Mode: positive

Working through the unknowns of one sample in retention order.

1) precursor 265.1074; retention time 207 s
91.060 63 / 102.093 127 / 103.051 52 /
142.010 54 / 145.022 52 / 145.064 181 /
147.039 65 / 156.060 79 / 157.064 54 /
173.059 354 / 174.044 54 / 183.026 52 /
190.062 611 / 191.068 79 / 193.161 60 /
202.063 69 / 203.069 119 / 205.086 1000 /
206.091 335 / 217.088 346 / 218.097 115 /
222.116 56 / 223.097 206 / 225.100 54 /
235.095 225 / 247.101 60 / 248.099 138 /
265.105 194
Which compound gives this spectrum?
Ion formula C14H17O5+; adduct and structure open. A better scan would help confirm this.
Peak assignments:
- 145.064 = C10H9O+ (C4H8O4 lost)
- 157.064 = C11H9O+ (C3H8O4 lost)
- 173.059 = C11H9O2+ (C3H8O3 lost)
- 190.062 = C11H10O3+•
- 203.069 = C12H11O3+ (C2H6O2 lost)
- 205.086 = C12H13O3+ (C2H4O2 lost)
- 235.095 = C13H15O4+ (CH2O lost)
- 265.105 = C14H17O5+ (precursor)

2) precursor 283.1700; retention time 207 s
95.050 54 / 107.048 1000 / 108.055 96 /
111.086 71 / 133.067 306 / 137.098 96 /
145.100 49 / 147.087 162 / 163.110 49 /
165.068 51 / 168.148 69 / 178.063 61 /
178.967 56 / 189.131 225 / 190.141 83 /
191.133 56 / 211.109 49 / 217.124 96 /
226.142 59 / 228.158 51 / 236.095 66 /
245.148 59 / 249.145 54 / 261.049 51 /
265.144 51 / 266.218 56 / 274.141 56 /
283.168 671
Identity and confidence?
Ion formula probably C19H23O2+. A better scan would help confirm this.
Peak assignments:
- 107.048 = C7H7O+ (C12H16O lost)
- 145.100 = C11H13+ (C8H10O2 lost)
- 283.168 = C19H23O2+ (precursor)
Structure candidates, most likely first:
- 4% 4-[1-(4-hydroxyphenyl)-3-methylcyclohexyl]phenol, CC1CCCC(c2ccc(O)cc2)(c2ccc(O)cc2)C1 as [M+H]+
- 3% Centrolobol, Oc1ccc(CCCCC(O)CCc2ccc(O)cc2)cc1 as [M+H-H2O]+
- 3% 4-[1-(4-hydroxyphenyl)-4-methylcyclohexyl]phenol, CC1CCC(c2ccc(O)cc2)(c2ccc(O)cc2)CC1 as [M+H]+
- 90% not listed

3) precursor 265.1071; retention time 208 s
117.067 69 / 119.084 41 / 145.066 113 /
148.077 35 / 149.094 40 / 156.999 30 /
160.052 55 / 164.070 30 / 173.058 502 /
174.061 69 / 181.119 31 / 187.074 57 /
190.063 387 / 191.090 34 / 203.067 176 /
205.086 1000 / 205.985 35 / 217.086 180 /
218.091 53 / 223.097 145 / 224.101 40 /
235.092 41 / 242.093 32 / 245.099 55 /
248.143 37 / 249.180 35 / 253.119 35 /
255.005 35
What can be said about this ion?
Ion formula C14H17O5+; adduct and structure open. A better scan would help confirm this.
Peak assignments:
- 119.084 = C9H11+ (C5H6O5 lost)
- 187.074 = C12H11O2+ (C2H6O3 lost)
- 190.063 = C11H10O3+•
- 205.086 = C12H13O3+ (C2H4O2 lost)
- 217.086 = C13H13O3+ (CH4O2 lost)

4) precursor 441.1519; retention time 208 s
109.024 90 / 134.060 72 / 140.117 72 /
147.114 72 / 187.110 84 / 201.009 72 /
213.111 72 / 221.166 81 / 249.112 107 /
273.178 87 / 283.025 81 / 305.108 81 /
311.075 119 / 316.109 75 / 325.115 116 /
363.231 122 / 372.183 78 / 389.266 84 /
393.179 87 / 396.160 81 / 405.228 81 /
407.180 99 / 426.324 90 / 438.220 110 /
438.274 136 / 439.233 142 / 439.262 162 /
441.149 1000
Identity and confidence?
Ion formula probably C22H26NaO8+. A better scan would help confirm this.

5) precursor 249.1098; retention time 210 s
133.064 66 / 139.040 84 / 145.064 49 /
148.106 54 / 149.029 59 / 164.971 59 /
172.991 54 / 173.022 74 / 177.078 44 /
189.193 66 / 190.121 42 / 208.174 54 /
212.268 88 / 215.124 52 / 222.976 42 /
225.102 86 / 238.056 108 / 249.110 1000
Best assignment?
Ion formula probably C12H18NaO4+. A better scan would help confirm this.

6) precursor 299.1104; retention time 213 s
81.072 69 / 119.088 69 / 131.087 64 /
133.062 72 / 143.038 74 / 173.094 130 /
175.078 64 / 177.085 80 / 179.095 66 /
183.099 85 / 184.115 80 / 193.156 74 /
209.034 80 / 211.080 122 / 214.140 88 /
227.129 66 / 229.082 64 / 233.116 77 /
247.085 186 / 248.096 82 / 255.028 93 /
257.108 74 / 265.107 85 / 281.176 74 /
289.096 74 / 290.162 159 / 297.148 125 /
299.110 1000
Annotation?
Ion formula probably C12H20NaO7+. A better scan would help confirm this.

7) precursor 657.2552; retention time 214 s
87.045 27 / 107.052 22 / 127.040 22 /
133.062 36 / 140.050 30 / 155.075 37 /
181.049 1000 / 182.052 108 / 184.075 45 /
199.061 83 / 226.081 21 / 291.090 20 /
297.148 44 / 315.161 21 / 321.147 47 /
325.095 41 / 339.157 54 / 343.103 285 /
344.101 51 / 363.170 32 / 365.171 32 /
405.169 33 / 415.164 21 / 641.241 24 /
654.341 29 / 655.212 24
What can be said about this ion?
Ion formula probably C34H41O13+. A better scan would help confirm this.
Peak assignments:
- 181.049 = C9H9O4+
- 297.148 = C19H21O3+
- 321.147 = C21H21O3+
- 343.103 = C15H19O9+

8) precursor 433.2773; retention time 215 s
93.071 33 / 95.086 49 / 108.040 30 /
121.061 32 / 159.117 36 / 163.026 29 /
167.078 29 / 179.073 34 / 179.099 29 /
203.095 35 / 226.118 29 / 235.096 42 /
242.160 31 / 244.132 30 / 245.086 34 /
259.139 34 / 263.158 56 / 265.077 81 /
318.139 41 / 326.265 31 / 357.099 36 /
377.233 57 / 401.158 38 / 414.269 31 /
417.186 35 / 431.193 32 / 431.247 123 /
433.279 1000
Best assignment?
Small ions: 159.117 C12H15+, 95.086 C7H11+. Formula: undetermined. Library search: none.

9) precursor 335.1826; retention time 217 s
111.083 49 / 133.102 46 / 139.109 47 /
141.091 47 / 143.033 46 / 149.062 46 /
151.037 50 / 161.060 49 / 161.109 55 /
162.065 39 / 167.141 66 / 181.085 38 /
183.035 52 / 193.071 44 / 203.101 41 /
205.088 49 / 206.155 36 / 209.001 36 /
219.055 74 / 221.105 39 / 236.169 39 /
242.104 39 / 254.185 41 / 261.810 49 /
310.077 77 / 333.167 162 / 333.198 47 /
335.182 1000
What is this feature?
Ion formula probably C17H28NaO5+. A better scan would help confirm this.

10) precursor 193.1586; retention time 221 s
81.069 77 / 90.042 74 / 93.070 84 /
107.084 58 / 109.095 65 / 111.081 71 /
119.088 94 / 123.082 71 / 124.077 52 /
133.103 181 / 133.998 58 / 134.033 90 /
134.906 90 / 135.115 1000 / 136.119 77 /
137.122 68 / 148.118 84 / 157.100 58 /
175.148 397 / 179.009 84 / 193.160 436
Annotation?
Ion formula C13H21O+; adduct and structure open. A better scan would help confirm this.

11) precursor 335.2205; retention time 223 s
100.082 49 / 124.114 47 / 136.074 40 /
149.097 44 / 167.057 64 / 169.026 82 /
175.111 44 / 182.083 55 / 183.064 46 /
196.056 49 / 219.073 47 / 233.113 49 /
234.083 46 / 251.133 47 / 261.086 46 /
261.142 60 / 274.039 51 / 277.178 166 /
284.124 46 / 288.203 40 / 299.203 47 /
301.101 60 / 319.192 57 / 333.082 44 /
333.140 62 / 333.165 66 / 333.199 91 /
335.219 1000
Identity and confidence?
Ion formula probably C20H31O4+. A better scan would help confirm this.

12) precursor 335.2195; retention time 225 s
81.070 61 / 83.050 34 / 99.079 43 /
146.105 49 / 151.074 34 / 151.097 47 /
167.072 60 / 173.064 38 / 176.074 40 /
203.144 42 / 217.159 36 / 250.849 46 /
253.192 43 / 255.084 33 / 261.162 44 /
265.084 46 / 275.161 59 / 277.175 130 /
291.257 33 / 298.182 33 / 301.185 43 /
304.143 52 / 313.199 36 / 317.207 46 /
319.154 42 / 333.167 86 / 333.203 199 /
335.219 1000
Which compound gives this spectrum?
Ion formula probably C18H32NaO4+. A better scan would help confirm this.

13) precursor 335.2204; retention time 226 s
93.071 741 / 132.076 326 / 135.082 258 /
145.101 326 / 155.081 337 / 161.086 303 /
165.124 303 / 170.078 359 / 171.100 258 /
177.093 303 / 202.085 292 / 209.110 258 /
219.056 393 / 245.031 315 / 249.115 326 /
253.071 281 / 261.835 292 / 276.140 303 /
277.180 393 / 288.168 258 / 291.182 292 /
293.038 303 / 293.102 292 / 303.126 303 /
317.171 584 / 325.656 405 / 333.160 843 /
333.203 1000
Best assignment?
Small ions: 145.101 C11H13+. Formula: undetermined. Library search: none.

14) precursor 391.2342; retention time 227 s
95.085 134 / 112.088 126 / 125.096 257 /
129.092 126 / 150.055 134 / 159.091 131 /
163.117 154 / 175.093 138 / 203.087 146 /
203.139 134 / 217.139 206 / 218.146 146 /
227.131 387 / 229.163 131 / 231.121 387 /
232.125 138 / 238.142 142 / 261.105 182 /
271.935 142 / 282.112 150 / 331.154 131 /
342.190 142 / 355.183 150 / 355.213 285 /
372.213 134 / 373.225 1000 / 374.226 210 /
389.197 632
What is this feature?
Ion formula probably C19H35O8+. A better scan would help confirm this.

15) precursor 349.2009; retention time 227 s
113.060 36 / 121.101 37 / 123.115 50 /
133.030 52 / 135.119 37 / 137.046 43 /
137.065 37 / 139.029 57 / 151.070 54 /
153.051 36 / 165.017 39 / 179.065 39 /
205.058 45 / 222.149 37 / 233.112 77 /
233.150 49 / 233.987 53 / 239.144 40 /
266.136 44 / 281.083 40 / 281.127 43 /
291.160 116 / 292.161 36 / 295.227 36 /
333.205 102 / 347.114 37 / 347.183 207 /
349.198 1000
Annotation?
Small ions: 137.046 C5H5N4O+, 121.101 C9H13+, 113.060 C6H9O2+. Formula: undetermined. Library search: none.

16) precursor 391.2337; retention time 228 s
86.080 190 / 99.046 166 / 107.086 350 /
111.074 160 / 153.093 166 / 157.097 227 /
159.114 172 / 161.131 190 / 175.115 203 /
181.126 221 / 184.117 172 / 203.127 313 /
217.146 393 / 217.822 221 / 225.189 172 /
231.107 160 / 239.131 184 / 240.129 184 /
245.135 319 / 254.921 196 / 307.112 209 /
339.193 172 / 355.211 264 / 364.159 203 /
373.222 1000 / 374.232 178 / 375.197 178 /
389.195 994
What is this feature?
Ion formula probably C19H35O8+. A better scan would help confirm this.

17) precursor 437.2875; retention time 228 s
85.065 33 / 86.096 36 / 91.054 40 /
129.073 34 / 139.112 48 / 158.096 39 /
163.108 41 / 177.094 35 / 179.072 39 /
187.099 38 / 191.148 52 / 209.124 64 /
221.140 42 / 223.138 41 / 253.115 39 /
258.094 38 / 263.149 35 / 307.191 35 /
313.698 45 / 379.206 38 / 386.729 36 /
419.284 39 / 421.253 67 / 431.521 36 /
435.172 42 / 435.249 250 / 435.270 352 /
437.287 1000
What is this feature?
Small ions: 158.096 C11H12N+, 139.112 C9H15O+, 91.054 C7H7+, 86.096 C5H12N+, 85.065 C5H9O+. Formula: undetermined. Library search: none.

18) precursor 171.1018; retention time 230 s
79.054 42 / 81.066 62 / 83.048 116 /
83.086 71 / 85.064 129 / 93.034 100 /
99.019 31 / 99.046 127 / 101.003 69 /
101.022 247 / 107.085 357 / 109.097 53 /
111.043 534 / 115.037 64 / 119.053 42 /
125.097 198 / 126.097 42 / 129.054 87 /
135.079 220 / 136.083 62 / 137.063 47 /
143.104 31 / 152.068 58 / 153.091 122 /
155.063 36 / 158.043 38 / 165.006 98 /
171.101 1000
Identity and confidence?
Ion C9H15O3+, likely [M+H]+ of C9H14O3; structure open.
Peak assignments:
- 79.054 = C6H7+ (C3H8O3 lost)
- 83.048 = C5H7O+ (C4H8O2 lost)
- 83.086 = C6H11+ (C3H4O3 lost)
- 85.064 = C5H9O+ (C4H6O2 lost)
- 93.034 = C6H5O+ (C3H10O2 lost)
- 107.085 = C8H11+ (CH2O2 + H2O lost)
- 111.043 = C6H7O2+ (C3H8O lost)
- 129.054 = C6H9O3+ (C3H6 lost)
- 153.091 = C9H13O2+ (H2O lost)
- 171.101 = C9H15O3+ (precursor)
Structure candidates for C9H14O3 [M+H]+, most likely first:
- 5% 5-[(1R)-1-hydroxybutyl]-3-methylideneoxolan-2-one, C=C1CC(C(O)CCC)OC1=O
- 5% 4-[(1R)-1-hydroxybutyl]-2-methyl-2H-furan-5-one, CCCC(O)C1=CC(C)OC1=O
- 90% not listed

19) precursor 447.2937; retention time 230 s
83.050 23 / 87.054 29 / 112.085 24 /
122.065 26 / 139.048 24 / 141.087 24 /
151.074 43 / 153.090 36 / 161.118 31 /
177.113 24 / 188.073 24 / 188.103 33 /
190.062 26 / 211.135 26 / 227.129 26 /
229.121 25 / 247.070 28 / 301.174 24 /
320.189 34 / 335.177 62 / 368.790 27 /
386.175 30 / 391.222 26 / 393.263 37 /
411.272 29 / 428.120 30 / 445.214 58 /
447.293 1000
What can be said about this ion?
Ion formula probably C21H44NaO8+. Another ion of the same compound would help confirm this.
